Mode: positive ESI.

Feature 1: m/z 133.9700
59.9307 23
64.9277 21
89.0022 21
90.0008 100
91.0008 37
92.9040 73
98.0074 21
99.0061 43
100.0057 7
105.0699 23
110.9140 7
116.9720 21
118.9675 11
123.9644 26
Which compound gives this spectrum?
No formula scored well. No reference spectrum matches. Retention 499 s.

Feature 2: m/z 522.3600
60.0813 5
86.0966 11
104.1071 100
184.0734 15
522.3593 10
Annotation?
By mass alone: 104.1071 C5H14NO+, 86.0966 C5H12N+. Often a marker: 104.1071 (choline); isomers are possible. Candidate ion formulas, none certain: C33H48NO4+ (score 0.11, explains 76%). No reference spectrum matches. Retention 328 s.

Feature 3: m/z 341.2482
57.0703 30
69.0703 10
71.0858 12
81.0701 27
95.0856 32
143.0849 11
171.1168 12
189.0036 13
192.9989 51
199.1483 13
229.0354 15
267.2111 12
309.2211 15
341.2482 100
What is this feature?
Tentative composition C23H33O2+. Retention 473 s.
Fragment ions: 341.2482 C23H33O2+ precursor | 309.2211 C22H29O+ loss of CH4O | 267.2111 C20H27+ loss of C3H6O2 | 199.1483 C15H19+ | 171.1168 C13H15+ | 143.0849 C11H11+ | 95.0856 C7H11+ | 81.0701 C6H9+ | 71.0858 C5H11+ | 69.0703 C5H9+ | 57.0703 C4H9+

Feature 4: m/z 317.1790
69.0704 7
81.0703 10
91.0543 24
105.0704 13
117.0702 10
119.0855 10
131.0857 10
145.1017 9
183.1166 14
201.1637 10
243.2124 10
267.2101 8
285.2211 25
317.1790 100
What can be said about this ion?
By mass alone: 145.1017 C11H13+, 131.0857 C10H11+, 119.0855 C9H11+, 117.0702 C9H9+, 105.0704 C8H9+, 91.0543 C7H7+, 81.0703 C6H9+, 69.0704 C5H9+. Often a marker: 91.0543 (benzyl or tropylium); isomers are possible. No formula scored well. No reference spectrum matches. Retention 451 s.

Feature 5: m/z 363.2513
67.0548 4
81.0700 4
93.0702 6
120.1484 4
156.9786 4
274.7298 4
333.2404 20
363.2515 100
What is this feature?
Tentative composition C20H36NaO4+. Retention 403 s.
Candidates for C20H36O4 [M+Na]+, with the chance of each: 3-undec-10-enoyloxynonanoic acid, C=CCCCCCCCCC(=O)OC(CCCCCC)CC(=O)O (10%) | none of these (90%)
Fragment ions: 363.2515 C20H36NaO4+ precursor | 333.2404 C19H34NaO3+ loss of CH2O | 93.0702 C7H9+ | 81.0700 C6H9+ | 67.0548 C5H7+

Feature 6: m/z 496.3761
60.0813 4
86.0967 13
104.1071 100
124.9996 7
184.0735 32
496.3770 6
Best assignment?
Likely the lipid LPC O-17:0 (C25H54NO6P, [M+H]+). Retention 402 s.
Fragment ions: 496.3770 C25H55NO6P+ precursor | 184.0735 C5H15NO4P+ | 124.9996 C2H6O4P+ | 104.1071 C5H14NO+ | 86.0967 C5H12N+ | 60.0813 C3H10N+

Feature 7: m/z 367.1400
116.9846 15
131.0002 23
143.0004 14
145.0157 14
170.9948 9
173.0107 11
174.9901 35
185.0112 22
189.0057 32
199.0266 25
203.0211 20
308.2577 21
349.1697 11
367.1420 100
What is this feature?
No formula scored well. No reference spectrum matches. Retention 363 s.

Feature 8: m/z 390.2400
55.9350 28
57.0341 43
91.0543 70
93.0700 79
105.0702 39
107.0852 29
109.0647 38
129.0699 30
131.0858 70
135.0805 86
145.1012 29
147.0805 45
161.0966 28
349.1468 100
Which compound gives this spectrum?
By mass alone: 145.1012 C11H13+, 135.0805 C9H11O+, 131.0858 C10H11+, 129.0699 C10H9+, 109.0647 C7H9O+, 107.0852 C8H11+, 105.0702 C8H9+, 93.0700 C7H9+, 91.0543 C7H7+, 57.0341 C3H5O+. Often a marker: 91.0543 (benzyl or tropylium); isomers are possible. No formula scored well. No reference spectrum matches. Retention 348 s.

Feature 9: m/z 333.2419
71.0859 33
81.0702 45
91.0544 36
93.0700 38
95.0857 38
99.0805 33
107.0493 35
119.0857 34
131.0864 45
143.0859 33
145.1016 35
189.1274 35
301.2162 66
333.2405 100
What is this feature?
Losses from the precursor: CH4O to 301.2162. By mass alone: 145.1016 C11H13+, 143.0859 C11H11+, 119.0857 C9H11+, 107.0493 C7H7O+, 99.0805 C6H11O+, 95.0857 C7H11+, 93.0700 C7H9+, 91.0544 C7H7+, 81.0702 C6H9+, 71.0859 C5H11+. Often a marker: 91.0544 (benzyl or tropylium); isomers are possible. No formula scored well. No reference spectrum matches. Retention 393 s.

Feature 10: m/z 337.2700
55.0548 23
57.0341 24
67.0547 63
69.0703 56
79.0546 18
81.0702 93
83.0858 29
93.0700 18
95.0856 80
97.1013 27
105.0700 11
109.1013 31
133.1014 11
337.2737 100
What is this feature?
By mass alone: 133.1014 C10H13+, 109.1013 C8H13+, 105.0700 C8H9+, 97.1013 C7H13+, 95.0856 C7H11+, 93.0700 C7H9+, 83.0858 C6H11+, 81.0702 C6H9+, 79.0546 C6H7+, 69.0703 C5H9+, 67.0547 C5H7+, 57.0341 C3H5O+, 55.0548 C4H7+. Candidate ion formulas, none certain: C16H37N2O5+ (score 0.14, explains 98%). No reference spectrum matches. Retention 385 s.

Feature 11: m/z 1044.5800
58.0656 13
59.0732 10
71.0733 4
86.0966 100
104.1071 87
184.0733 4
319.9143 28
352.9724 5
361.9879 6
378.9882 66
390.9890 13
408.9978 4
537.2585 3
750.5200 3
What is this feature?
By mass alone: 104.1071 C5H14NO+, 86.0966 C5H12N+, 58.0656 C3H8N+. Often a marker: 104.1071 (choline); isomers are possible. No formula scored well. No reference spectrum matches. Retention 373 s.

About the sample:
Organism or sample type: Mus musculus
Instrument: Q Exactive
Study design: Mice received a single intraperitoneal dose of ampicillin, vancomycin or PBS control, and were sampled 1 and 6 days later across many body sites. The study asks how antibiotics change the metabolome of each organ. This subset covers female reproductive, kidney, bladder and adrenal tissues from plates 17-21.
Sex: female
Extract: methanol-water (1:1)
Material: kidney
Method: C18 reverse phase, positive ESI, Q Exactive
Study: ABX 3D Mouse Plates 17-21
MassIVE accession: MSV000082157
